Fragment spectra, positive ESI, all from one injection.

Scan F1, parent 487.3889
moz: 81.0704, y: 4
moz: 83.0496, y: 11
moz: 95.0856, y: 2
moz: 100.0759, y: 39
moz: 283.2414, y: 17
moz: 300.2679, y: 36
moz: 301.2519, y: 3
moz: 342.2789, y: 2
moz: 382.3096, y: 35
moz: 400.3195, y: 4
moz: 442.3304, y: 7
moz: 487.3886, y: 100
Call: Tentatively CC(=O)OC1CC2(C)C(CCC3C2CCC2(C)C3CCC2C(C)N(C)C)CC1NC(=O)C=C(C)C or a related isomer (C30H50N2O3, [M+H]+). Class: Steroids and steroid derivatives. Observed at 6.1 min.
Peak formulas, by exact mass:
81.0704 = C6H9+
83.0496 = C5H7O+
95.0856 = C7H11+
100.0759 = C5H10NO+
283.2414 = C21H31+
300.2679 = C21H34N+
301.2519 = C21H33O+
342.2789 = C23H36NO+
382.3096 = C26H40NO+
442.3304 = C28H44NO3+ loss of C2H7N
487.3886 = C30H51N2O3+ precursor

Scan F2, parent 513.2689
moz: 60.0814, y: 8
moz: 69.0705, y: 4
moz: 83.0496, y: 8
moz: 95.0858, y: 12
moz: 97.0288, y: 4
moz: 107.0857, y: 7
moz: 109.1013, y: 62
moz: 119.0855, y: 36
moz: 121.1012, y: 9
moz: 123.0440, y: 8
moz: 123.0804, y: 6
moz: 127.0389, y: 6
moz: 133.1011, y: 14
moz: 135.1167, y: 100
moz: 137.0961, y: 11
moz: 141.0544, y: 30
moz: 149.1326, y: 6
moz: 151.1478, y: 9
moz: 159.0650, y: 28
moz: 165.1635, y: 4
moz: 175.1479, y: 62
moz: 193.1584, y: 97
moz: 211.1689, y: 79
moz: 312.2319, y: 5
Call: The ion is C26H41O10+. A better scan would help confirm this. Observed at 6.1 min.
Peak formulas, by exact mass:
69.0705 = C5H9+
83.0496 = C5H7O+
95.0858 = C7H11+
97.0288 = C5H5O2+
107.0857 = C8H11+
109.1013 = C8H13+
119.0855 = C9H11+
121.1012 = C9H13+
123.0440 = C7H7O2+
123.0804 = C8H11O+
127.0389 = C6H7O3+
133.1011 = C10H13+
135.1167 = C10H15+
137.0961 = C9H13O+
141.0544 = C7H9O3+
149.1326 = C11H17+
151.1478 = C11H19+
159.0650 = C7H11O4+
165.1635 = C12H21+
175.1479 = C13H19+
193.1584 = C13H21O+
211.1689 = C13H23O2+

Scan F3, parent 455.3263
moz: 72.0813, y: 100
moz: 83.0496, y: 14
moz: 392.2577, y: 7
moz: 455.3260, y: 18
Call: C28H43N2O3+; most likely C28H42N2O3 as [M+H]+. No structure assigned. Class: Steroids and steroid derivatives. Observed at 6.1 min.
Peak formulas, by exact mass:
72.0813 = C4H10N+
83.0496 = C5H7O+
392.2577 = C26H34NO2+ loss of C2H9NO
455.3260 = C28H43N2O3+ precursor

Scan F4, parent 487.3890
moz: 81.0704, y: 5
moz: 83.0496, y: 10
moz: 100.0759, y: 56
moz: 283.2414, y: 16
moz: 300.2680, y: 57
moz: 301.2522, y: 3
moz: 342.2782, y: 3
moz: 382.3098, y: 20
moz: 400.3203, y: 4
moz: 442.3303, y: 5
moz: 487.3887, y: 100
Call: Tentatively CC(=O)OC1CC2(C)C(CCC3C2CCC2(C)C3CCC2C(C)N(C)C)CC1NC(=O)C=C(C)C or a related isomer (C30H50N2O3, [M+H]+). Class: Steroids and steroid derivatives. Observed at 6.1 min.
Peak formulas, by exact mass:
81.0704 = C6H9+
83.0496 = C5H7O+
100.0759 = C5H10NO+
283.2414 = C21H31+
300.2680 = C21H34N+
301.2522 = C21H33O+
342.2782 = C23H36NO+
382.3098 = C26H40NO+
400.3203 = C26H42NO2+ loss of C4H9NO
442.3303 = C28H44NO3+ loss of C2H7N
487.3887 = C30H51N2O3+ precursor

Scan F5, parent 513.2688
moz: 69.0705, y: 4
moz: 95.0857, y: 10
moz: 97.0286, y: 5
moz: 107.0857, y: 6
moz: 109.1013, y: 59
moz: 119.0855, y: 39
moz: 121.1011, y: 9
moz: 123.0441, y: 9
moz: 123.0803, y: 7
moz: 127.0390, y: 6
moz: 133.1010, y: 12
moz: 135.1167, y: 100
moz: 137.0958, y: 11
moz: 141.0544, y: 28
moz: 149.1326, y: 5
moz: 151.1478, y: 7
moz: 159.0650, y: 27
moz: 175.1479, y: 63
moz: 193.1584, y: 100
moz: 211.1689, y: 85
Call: The ion is C26H41O10+. A better scan would help confirm this. Observed at 6.1 min.
Peak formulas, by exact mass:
69.0705 = C5H9+
95.0857 = C7H11+
97.0286 = C5H5O2+
107.0857 = C8H11+
109.1013 = C8H13+
119.0855 = C9H11+
121.1011 = C9H13+
123.0441 = C7H7O2+
123.0803 = C8H11O+
127.0390 = C6H7O3+
133.1010 = C10H13+
135.1167 = C10H15+
137.0958 = C9H13O+
141.0544 = C7H9O3+
149.1326 = C11H17+
151.1478 = C11H19+
159.0650 = C7H11O4+
175.1479 = C13H19+
193.1584 = C13H21O+
211.1689 = C13H23O2+

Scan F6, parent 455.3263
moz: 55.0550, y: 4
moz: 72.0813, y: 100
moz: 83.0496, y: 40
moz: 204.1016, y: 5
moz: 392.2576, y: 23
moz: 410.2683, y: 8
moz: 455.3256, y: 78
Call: C28H43N2O3+; most likely C28H42N2O3 as [M+H]+. No structure assigned. Class: Steroids and steroid derivatives. Observed at 6.1 min.
Peak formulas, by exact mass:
55.0550 = C4H7+
72.0813 = C4H10N+
83.0496 = C5H7O+
204.1016 = C12H14NO2+
392.2576 = C26H34NO2+ loss of C2H9NO
410.2683 = C26H36NO3+ loss of C2H7N
455.3256 = C28H43N2O3+ precursor

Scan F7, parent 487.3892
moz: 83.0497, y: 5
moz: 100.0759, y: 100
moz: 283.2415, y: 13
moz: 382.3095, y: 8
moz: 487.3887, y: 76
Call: Tentatively CC(=O)OC1C(NC(=O)C=C(C)C)CCC2(C)C3CCC4(C)C(CCC4C(C)N(C)C)C3CCC12 or a related isomer (C30H50N2O3, [M+H]+). Class: Steroids and steroid derivatives. Observed at 6.1 min.
Peak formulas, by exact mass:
83.0497 = C5H7O+
100.0759 = C5H10NO+
283.2415 = C21H31+
382.3095 = C26H40NO+
487.3887 = C30H51N2O3+ precursor
Structure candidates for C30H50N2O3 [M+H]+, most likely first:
CC(=O)OC1C(NC(=O)C=C(C)C)CCC2(C)C3CCC4(C)C(CCC4C(C)N(C)C)C3CCC12, p=13%
CC(=O)OC1CC2(C)C(CCC3C2CCC2(C)C3CCC2C(C)N(C)C)CC1NC(=O)C=C(C)C, p=6%
CC=C(C)C(=O)NC1CCC2(C)C3CCC4(C)C(CCC4C(C)N(C)C)C3CCC2C1OC(C)=O, p=4%
CC(=O)OC1CC2C3CCC4CC(NC(=O)C=C(C)C)CCC4(C)C3CCC2(C)C1C(C)N(C)C, p=4%
something else, p=73%

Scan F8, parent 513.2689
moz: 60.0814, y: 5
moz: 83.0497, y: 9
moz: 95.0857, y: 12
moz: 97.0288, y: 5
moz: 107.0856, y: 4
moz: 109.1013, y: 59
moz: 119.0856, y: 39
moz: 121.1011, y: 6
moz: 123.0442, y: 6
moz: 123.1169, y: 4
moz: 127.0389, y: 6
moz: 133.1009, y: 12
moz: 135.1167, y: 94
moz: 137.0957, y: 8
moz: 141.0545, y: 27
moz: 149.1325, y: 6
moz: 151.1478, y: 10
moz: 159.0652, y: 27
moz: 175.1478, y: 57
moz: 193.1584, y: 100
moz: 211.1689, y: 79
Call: The ion is C26H41O10+. A better scan would help confirm this. Observed at 6.1 min.
Peak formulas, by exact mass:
83.0497 = C5H7O+
95.0857 = C7H11+
97.0288 = C5H5O2+
107.0856 = C8H11+
109.1013 = C8H13+
119.0856 = C9H11+
121.1011 = C9H13+
123.0442 = C7H7O2+
123.1169 = C9H15+
127.0389 = C6H7O3+
133.1009 = C10H13+
135.1167 = C10H15+
137.0957 = C9H13O+
141.0545 = C7H9O3+
149.1325 = C11H17+
151.1478 = C11H19+
159.0652 = C7H11O4+
175.1478 = C13H19+
193.1584 = C13H21O+
211.1689 = C13H23O2+

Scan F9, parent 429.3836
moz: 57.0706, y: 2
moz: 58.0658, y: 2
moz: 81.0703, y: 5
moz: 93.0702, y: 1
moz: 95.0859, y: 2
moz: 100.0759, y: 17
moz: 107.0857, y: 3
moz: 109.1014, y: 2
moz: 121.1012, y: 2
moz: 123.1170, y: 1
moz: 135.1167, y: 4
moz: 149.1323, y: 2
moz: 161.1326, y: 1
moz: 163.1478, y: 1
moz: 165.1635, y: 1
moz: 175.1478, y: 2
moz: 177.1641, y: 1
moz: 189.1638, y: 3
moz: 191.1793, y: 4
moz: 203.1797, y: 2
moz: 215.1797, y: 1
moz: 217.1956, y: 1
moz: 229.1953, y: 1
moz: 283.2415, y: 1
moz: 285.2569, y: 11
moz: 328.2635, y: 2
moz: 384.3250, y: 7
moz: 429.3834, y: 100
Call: Tentatively Epipachysamine E, CC(C)=CC(=O)NC1CCC2(C)C(CCC3C2CCC2(C)C3CCC2C(C)N(C)C)C1 or a related isomer (C28H48N2O, [M+H]+). Class: Steroids and steroid derivatives. Observed at 6.1 min.
Peak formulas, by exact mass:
57.0706 = C4H9+
58.0658 = C3H8N+
81.0703 = C6H9+
93.0702 = C7H9+
95.0859 = C7H11+
100.0759 = C5H10NO+
107.0857 = C8H11+
109.1014 = C8H13+
121.1012 = C9H13+
123.1170 = C9H15+
135.1167 = C10H15+
149.1323 = C11H17+
161.1326 = C12H17+
163.1478 = C12H19+
165.1635 = C12H21+
175.1478 = C13H19+
177.1641 = C13H21+
189.1638 = C14H21+
191.1793 = C14H23+
203.1797 = C15H23+
215.1797 = C16H23+
217.1956 = C16H25+
229.1953 = C17H25+
283.2415 = C21H31+
285.2569 = C21H33+
328.2635 = C22H34NO+
384.3250 = C26H42NO+ loss of C2H7N
429.3834 = C28H49N2O+ precursor
Structure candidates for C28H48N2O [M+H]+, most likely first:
Epipachysamine E, CC(C)=CC(=O)NC1CCC2(C)C(CCC3C2CCC2(C)C3CCC2C(C)N(C)C)C1, p=21%
CC=C(C)C(=O)NC1CCC2(C)C(CCC3C2CCC2(C)C3CCC2C(C)N(C)C)C1, p=6%
something else, p=73%

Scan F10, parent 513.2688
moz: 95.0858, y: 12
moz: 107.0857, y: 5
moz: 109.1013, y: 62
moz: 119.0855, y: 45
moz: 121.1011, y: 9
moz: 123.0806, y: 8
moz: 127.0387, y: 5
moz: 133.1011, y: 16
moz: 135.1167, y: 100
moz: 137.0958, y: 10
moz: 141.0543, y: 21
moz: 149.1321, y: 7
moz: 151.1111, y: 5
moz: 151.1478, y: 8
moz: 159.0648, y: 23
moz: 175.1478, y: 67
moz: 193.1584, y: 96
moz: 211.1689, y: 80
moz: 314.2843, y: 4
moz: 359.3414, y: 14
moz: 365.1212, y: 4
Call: The ion is C26H41O10+. A better scan would help confirm this. Observed at 6.2 min.
Peak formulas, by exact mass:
95.0858 = C7H11+
107.0857 = C8H11+
109.1013 = C8H13+
119.0855 = C9H11+
121.1011 = C9H13+
123.0806 = C8H11O+
127.0387 = C6H7O3+
133.1011 = C10H13+
135.1167 = C10H15+
137.0958 = C9H13O+
141.0543 = C7H9O3+
149.1321 = C11H17+
151.1111 = C10H15O+
151.1478 = C11H19+
159.0648 = C7H11O4+
175.1478 = C13H19+
193.1584 = C13H21O+
211.1689 = C13H23O2+

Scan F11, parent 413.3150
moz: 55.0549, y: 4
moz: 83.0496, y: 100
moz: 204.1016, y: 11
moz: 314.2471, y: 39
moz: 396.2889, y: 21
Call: Ion formula probably C26H41N2O2+. A better scan would help confirm this. Observed at 6.2 min.
Peak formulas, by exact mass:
55.0549 = C4H7+
83.0496 = C5H7O+
204.1016 = C12H14NO2+
314.2471 = C21H32NO+ loss of C5H9NO
396.2889 = C26H38NO2+ loss of NH3

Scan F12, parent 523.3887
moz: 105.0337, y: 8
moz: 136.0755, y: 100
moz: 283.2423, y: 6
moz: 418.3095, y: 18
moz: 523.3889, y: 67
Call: Tentatively CC(=O)OC1C(N(C)C(=O)c2ccccc2)CCC2(C)C3CCC4(C)C(CCC4C(C)N(C)C)C3CCC12 or a related isomer (C33H50N2O3, [M+H]+). Class: Steroids and steroid derivatives. Observed at 6.2 min.
Peak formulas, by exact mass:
105.0337 = C7H5O+
136.0755 = C8H10NO+
283.2423 = C21H31+
418.3095 = C29H40NO+
523.3889 = C33H51N2O3+ precursor
Structure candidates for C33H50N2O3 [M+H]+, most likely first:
CC(=O)OC1C(N(C)C(=O)c2ccccc2)CCC2(C)C3CCC4(C)C(CCC4C(C)N(C)C)C3CCC12, p=41%
CC(=O)OC1CC2C(CCC3CC(N(C)C(=O)c4ccccc4)CCC32C)C2CCC(C(C)N(C)C)C12C, p=13%
something else, p=46%

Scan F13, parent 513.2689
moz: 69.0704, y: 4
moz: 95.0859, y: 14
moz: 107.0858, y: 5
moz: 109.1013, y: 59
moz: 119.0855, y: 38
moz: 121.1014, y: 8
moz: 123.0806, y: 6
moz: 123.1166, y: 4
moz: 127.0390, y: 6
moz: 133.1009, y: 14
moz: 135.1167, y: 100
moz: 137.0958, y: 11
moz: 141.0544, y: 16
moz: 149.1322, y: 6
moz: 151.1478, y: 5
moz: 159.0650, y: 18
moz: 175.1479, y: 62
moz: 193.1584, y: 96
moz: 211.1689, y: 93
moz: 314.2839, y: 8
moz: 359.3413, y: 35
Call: The ion is C26H41O10+. A better scan would help confirm this. Observed at 6.2 min.
Peak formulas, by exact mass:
69.0704 = C5H9+
95.0859 = C7H11+
107.0858 = C8H11+
109.1013 = C8H13+
119.0855 = C9H11+
121.1014 = C9H13+
123.0806 = C8H11O+
123.1166 = C9H15+
127.0390 = C6H7O3+
133.1009 = C10H13+
135.1167 = C10H15+
137.0958 = C9H13O+
141.0544 = C7H9O3+
149.1322 = C11H17+
151.1478 = C11H19+
159.0650 = C7H11O4+
175.1479 = C13H19+
193.1584 = C13H21O+
211.1689 = C13H23O2+

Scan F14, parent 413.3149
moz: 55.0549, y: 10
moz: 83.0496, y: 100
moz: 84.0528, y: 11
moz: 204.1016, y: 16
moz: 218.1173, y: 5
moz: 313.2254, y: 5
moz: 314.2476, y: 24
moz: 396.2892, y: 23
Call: Ion formula probably C26H41N2O2+. A better scan would help confirm this. Observed at 6.2 min.
Peak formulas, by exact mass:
55.0549 = C4H7+
83.0496 = C5H7O+
204.1016 = C12H14NO2+
218.1173 = C13H16NO2+
314.2476 = C21H32NO+ loss of C5H9NO
396.2892 = C26H38NO2+ loss of NH3

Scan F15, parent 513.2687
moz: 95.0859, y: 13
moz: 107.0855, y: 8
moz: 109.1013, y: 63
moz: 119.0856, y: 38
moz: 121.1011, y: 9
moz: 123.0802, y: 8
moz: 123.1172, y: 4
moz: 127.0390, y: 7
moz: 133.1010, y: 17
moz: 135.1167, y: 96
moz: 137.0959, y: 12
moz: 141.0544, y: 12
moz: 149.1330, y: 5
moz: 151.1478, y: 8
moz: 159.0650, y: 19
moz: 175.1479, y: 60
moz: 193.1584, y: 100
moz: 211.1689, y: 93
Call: The ion is C26H41O10+. A better scan would help confirm this. Observed at 6.2 min.
Peak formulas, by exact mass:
95.0859 = C7H11+
107.0855 = C8H11+
109.1013 = C8H13+
119.0856 = C9H11+
121.1011 = C9H13+
123.0802 = C8H11O+
123.1172 = C9H15+
127.0390 = C6H7O3+
133.1010 = C10H13+
135.1167 = C10H15+
137.0959 = C9H13O+
141.0544 = C7H9O3+
149.1330 = C11H17+
151.1478 = C11H19+
159.0650 = C7H11O4+
175.1479 = C13H19+
193.1584 = C13H21O+
211.1689 = C13H23O2+

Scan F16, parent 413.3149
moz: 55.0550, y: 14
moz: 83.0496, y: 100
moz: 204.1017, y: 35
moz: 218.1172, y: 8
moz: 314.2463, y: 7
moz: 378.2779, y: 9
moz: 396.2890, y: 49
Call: Ion formula probably C26H41N2O2+. A better scan would help confirm this. Observed at 6.2 min.
Peak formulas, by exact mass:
55.0550 = C4H7+
83.0496 = C5H7O+
204.1017 = C12H14NO2+
218.1172 = C13H16NO2+
378.2779 = C26H36NO+ loss of H2O + NH3
396.2890 = C26H38NO2+ loss of NH3

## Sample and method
Organism or sample type: Sarcococca ruscifolia
Mass spectrometer: Orbitrap Fusion
Study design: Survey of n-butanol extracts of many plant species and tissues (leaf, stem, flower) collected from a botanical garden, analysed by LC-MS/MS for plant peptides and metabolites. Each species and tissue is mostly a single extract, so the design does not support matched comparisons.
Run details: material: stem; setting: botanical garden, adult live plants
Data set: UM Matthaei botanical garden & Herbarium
